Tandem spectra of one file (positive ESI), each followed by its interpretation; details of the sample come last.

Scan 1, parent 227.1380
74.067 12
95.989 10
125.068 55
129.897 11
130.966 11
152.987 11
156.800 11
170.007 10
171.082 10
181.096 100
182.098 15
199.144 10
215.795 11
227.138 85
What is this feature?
The ion is C11H19N2O3+. A better scan would help confirm this. Retention 2.3 min.

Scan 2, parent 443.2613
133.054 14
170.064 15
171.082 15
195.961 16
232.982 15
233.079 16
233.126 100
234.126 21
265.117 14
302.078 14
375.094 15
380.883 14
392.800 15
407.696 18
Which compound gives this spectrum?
Tentative composition C22H36N4NaO4+. A better scan would help confirm this. Retention 3.0 min.
Assigned peaks: m/z 171.082 C12H11O+

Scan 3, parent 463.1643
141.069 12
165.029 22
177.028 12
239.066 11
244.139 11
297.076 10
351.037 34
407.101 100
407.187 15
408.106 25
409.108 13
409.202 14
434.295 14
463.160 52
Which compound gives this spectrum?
Precursor loses C4H8 to 407.101. Candidate ion formulas, none certain: C22H28N2O7P+ (82% of fragment height). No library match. Retention 8.6 min.

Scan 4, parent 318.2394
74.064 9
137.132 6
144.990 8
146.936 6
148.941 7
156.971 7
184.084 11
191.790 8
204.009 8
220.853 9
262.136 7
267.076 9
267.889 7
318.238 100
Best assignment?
Tentative composition C18H33NNaO2+. This ion alone may not settle the call. Retention 9.3 min.

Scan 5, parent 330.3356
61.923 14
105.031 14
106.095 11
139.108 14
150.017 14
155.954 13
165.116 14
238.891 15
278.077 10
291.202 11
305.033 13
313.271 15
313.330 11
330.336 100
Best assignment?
Tentative composition C20H44NO2+. A better scan would help confirm this. Some main peaks are unassigned, so the spectrum may be mixed. Retention 9.5 min.

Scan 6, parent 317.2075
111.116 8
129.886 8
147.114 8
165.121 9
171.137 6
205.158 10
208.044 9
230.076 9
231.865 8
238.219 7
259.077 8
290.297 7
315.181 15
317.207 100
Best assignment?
Tentative composition C18H30NaO3+. This ion alone may not settle the call. Retention 9.7 min.

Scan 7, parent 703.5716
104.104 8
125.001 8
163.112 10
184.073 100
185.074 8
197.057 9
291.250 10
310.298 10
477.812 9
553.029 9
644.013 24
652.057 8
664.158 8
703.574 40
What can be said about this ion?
Tentatively the lipid SM 34:1;O2 (C39H79N2O6P, [M+H]+). Retention 10.2 min.
Assigned peaks: m/z 125.001 C2H6O4P+; m/z 163.112 C11H15O+; m/z 703.574 C39H80N2O6P+ (precursor)

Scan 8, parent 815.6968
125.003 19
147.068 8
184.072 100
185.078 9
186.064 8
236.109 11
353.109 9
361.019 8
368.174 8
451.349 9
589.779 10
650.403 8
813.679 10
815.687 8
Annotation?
Probably SM 42:1;O2, C47H95N2O6P, as [M+H]+. Retention 11.1 min.
Assigned peaks: m/z 184.072 C5H15NO4P+; m/z 451.349 C24H52O5P+

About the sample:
Source given for the study: mixed oral bacterial isolates
Acquired on: maXis
Material: biofilm extract
Medium: SHI medium with sucrose
Data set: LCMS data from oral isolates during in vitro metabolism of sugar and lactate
